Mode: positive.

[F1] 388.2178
70.0654 50 C4H8N+
72.0810 61 C4H10N+
84.0808 31 C5H10N+
86.0965 100 C5H12N+
89.0597 43 C4H9O2+
116.0705 25 C5H10NO2+
129.1022 42 C6H13N2O+
172.0718 28 C6H10N3O3+
216.0544 36
234.0648 36
Call: Best ion formula, uncertain: C16H30N5O6+. Estimated probability 0.63. It comes off at 0.7 min.

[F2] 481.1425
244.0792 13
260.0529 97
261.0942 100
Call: Candidate ion formulas, none certain: C25H25N2O6S+ 0.20. It comes off at 0.3 min.

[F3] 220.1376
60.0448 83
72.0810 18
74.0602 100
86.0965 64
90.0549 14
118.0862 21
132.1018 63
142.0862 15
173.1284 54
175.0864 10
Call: Likely formula C9H18N2O4 ([M+H]+, ion C9H19N2O4+). The selected precursor is its M+1 isotope peak. Estimated probability 0.86. It comes off at 0.4 min.

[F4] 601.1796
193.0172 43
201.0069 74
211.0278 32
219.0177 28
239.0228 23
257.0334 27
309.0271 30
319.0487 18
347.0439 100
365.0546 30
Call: Not annotated. It comes off at 0.7 min.

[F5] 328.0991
89.0597 42 C4H9O2+
133.0858 22
183.1127 17
201.0068 15
203.0227 12
239.1487 11
250.0686 15 C10H13NNaO5+ loss of C2H6O3
268.0788 28 C10H15NNaO6+ loss of C2H4O2
310.1281 18
328.1002 100 C12H19NNaO8+ precursor
Call: Likely formula C12H19NO8 ([M+Na]+, ion C12H19NNaO8+). A better scan would help confirm this. Estimated probability 0.84. It comes off at 0.7 min.

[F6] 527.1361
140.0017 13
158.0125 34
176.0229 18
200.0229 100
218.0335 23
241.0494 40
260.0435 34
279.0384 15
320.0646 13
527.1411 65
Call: No confident match or formula. It comes off at 0.3 min.

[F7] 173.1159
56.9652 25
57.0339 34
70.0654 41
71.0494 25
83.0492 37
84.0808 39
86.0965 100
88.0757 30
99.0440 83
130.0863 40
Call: Fragments with one fitting formula: 130.0863 C6H12NO2+, 99.0440 C5H7O2+, 83.0492 C5H7O+, 71.0494 C4H7O+, 57.0339 C3H5O+. It comes off at 0.7 min.

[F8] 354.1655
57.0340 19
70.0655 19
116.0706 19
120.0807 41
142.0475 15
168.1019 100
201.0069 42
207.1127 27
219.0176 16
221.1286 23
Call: Fragments with one fitting formula: 120.0807 C8H10N+, 116.0706 C5H10NO2+, 70.0655 C4H8N+, 57.0340 C3H5O+. It comes off at 0.7 min.

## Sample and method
Sample origin: Homo sapiens
MS platform: Q Exactive
Study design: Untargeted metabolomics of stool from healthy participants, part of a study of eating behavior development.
Method: C18 RP-UHPLC, Q Exactive, positive mode
Material: stool
Clinical group: healthy
Extract: ethanol-water (9:1)
Title: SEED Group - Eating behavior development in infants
